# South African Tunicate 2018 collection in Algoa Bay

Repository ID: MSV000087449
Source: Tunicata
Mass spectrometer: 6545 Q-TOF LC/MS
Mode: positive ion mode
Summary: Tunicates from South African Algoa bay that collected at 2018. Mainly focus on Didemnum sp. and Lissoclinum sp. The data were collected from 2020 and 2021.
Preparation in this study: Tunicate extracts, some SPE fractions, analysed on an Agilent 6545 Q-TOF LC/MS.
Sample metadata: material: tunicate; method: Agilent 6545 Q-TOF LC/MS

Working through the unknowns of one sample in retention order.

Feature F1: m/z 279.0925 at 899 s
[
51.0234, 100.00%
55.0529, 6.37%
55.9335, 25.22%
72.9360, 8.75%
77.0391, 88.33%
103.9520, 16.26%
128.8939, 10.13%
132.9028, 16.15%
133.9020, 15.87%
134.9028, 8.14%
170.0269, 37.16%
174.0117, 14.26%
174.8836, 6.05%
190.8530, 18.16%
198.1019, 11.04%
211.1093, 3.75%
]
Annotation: Ion formula probably C18H16OP+. A better scan would help confirm this.

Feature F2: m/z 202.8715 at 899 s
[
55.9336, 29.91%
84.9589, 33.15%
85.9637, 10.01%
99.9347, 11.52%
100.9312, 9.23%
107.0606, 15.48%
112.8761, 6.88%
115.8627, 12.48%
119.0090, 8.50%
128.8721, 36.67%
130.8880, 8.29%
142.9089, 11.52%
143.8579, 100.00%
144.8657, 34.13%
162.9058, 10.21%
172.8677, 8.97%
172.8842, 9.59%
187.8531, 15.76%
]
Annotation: Reads as inorganic or metal-containing ion. Estimated probability 0.65.

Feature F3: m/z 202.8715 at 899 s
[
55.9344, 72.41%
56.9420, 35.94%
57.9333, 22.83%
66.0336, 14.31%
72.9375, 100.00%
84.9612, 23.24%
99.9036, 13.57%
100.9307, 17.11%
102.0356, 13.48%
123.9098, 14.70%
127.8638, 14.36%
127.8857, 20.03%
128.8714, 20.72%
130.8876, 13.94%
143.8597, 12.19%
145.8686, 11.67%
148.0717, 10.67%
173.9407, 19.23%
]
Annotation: Reads as inorganic or metal-containing ion. Estimated probability 0.65.

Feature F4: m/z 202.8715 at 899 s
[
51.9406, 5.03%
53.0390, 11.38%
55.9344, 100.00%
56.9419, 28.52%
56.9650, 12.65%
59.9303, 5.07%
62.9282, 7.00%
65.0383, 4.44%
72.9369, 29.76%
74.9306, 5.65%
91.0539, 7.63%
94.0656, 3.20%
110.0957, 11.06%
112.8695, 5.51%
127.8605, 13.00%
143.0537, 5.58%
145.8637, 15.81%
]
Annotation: Reads as inorganic or metal-containing ion. Estimated probability 0.80.

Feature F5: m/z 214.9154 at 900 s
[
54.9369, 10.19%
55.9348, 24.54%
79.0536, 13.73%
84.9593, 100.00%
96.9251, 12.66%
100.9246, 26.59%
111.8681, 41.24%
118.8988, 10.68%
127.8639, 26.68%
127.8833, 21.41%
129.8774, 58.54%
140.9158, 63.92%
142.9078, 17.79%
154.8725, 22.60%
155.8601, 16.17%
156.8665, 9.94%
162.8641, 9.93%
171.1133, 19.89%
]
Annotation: Reads as inorganic or metal-containing ion. Estimated probability 0.65.

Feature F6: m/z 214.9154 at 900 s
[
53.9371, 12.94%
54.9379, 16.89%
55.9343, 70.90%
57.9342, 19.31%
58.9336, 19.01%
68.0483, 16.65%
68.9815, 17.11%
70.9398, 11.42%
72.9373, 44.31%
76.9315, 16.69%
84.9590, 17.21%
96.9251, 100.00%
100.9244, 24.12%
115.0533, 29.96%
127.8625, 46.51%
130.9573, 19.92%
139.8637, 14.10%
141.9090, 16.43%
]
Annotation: Reads as inorganic or metal-containing ion. Estimated probability 0.65.

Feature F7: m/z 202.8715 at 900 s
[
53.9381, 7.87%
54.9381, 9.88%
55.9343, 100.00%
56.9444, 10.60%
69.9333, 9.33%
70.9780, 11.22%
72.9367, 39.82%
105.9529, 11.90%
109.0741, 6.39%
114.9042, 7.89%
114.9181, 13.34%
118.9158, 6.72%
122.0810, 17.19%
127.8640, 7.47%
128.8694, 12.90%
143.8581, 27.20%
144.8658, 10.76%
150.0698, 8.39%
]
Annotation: Reads as inorganic or metal-containing ion. Estimated probability 0.65.

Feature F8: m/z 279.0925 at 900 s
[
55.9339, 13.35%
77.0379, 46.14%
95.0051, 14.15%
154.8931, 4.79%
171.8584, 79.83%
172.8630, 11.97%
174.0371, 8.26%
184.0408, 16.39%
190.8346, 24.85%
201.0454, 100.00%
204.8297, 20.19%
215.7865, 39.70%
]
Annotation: Likely Triphenylphosphine oxide, O=P(c1ccccc1)(c1ccccc1)c1ccccc1 (C18H15OP, [M+H]+). Some main peaks are unassigned, so the spectrum may be mixed.

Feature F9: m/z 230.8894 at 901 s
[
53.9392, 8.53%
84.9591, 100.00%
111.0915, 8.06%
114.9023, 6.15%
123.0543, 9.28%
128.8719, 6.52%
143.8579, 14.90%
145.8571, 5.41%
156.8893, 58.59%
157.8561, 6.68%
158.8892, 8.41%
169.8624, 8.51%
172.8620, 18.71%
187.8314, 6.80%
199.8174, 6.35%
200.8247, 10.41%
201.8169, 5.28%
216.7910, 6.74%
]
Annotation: Reads as inorganic or metal-containing ion. A better scan would help confirm this. Estimated probability 0.78.

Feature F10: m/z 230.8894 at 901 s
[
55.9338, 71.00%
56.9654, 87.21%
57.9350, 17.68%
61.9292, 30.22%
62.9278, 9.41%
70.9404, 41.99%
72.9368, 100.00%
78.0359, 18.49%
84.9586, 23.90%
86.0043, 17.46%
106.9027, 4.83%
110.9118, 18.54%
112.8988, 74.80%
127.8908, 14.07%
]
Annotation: Reads as inorganic or metal-containing ion. Estimated probability 0.80.

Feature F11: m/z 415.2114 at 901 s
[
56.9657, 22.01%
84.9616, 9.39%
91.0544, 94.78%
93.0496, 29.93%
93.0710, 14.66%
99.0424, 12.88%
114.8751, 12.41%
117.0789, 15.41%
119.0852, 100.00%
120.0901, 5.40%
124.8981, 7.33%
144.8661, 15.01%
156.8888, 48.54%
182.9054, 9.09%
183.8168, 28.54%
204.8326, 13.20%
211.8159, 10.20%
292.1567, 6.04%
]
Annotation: Ion formula probably C24H31O6+.

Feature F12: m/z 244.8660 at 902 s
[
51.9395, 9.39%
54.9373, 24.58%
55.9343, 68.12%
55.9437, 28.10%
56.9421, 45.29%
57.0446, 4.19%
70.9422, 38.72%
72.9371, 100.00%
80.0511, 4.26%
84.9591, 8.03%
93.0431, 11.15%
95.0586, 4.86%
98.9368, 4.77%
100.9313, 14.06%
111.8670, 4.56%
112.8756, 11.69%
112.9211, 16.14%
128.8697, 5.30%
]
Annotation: Reads as inorganic or metal-containing ion. Estimated probability 0.80.

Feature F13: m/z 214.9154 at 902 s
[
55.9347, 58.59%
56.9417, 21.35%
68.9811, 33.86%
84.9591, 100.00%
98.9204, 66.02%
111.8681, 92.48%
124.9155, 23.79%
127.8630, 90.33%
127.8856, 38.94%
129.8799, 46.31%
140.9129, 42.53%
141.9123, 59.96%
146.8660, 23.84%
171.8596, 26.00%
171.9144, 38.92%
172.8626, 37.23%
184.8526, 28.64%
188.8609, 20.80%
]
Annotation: Reads as inorganic or metal-containing ion. Estimated probability 0.65.

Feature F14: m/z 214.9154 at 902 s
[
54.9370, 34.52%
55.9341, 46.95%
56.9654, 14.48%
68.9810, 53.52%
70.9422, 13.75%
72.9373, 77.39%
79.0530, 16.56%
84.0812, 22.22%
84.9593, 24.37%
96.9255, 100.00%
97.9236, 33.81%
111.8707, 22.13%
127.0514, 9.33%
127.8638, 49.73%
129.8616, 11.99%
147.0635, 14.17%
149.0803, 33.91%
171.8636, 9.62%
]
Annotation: Reads as inorganic or metal-containing ion. Estimated probability 0.65.

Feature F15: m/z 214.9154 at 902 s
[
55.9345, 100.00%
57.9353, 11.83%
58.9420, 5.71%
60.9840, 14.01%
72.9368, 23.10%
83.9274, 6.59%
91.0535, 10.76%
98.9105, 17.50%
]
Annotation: Reads as inorganic or metal-containing ion. Estimated probability 0.80.

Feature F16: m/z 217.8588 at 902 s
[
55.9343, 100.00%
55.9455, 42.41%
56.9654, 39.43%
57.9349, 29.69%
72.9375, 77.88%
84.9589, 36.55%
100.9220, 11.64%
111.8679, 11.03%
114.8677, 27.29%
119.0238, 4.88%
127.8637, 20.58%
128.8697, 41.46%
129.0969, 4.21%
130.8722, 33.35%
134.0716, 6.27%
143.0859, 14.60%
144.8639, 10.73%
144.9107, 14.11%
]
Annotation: Reads as inorganic or metal-containing ion. Estimated probability 0.65.

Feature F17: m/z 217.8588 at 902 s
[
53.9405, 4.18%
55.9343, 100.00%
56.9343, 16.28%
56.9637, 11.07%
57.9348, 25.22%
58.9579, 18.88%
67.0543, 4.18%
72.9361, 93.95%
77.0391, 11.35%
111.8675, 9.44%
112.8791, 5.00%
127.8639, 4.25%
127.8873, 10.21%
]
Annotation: Reads as inorganic or metal-containing ion. Estimated probability 0.80.

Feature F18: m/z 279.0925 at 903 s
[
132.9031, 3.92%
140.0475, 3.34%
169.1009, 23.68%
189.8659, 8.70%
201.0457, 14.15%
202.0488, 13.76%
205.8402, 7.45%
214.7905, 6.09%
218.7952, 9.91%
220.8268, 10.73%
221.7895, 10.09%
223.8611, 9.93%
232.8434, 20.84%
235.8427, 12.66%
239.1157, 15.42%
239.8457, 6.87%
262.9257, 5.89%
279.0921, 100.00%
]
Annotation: Ion formula probably C18H16OP+.

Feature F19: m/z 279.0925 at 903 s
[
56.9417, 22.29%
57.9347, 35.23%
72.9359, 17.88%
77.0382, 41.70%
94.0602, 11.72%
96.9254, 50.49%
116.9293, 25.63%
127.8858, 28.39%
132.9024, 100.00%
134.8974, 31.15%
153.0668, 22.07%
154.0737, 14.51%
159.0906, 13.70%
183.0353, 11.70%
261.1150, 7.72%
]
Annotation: Ion formula probably C18H16OP+. A better scan would help confirm this. Some main peaks are unassigned, so the spectrum may be mixed.

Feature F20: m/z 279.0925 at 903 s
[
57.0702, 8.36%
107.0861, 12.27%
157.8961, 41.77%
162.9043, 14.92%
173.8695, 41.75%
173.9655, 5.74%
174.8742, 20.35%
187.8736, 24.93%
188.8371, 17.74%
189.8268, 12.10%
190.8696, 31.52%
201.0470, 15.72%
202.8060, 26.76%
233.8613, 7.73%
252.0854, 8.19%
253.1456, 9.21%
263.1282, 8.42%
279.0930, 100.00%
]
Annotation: Ion formula probably C18H16OP+. Some main peaks are unassigned, so the spectrum may be mixed.

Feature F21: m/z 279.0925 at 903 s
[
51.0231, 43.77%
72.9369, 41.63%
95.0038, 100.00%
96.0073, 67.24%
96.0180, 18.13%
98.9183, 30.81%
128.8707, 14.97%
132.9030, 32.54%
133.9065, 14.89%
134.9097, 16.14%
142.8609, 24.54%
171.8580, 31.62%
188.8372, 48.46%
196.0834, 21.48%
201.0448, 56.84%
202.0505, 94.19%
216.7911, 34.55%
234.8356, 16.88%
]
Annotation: [M+H]+ of C18H15OP; best candidate, uncertain: Triphenylphosphine oxide, O=P(c1ccccc1)(c1ccccc1)c1ccccc1. Some main peaks are unassigned, so the spectrum may be mixed.

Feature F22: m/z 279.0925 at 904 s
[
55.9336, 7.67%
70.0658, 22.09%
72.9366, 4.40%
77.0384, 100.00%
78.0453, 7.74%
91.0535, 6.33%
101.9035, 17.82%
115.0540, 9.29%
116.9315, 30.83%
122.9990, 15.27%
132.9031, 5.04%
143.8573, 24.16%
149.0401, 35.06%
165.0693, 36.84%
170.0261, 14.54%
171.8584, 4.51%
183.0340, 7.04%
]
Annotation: By mass alone: 115.0540 C9H7+, 91.0535 C7H7+, 77.0384 C6H5+.

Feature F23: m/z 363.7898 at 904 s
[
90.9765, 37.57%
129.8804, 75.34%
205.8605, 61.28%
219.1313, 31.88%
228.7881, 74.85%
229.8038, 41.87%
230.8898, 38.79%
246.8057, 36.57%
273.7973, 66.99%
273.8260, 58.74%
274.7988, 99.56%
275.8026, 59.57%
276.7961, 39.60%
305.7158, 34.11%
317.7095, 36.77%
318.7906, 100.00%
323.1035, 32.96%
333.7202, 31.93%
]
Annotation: Reads as inorganic or metal-containing ion. Estimated probability 0.65.

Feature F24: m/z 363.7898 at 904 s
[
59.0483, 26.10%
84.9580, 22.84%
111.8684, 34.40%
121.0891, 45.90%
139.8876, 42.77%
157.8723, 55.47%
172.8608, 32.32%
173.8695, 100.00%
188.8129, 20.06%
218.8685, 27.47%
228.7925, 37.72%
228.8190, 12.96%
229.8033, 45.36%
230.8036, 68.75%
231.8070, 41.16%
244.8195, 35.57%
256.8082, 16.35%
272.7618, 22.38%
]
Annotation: Reads as inorganic or metal-containing ion. Estimated probability 0.65.

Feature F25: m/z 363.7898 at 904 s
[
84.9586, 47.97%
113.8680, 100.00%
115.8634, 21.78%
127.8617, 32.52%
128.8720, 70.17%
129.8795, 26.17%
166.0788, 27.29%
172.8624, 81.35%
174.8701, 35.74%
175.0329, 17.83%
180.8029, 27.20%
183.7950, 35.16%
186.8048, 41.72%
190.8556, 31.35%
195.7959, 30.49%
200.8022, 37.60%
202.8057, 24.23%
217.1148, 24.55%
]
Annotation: Reads as inorganic or metal-containing ion. Estimated probability 0.65.
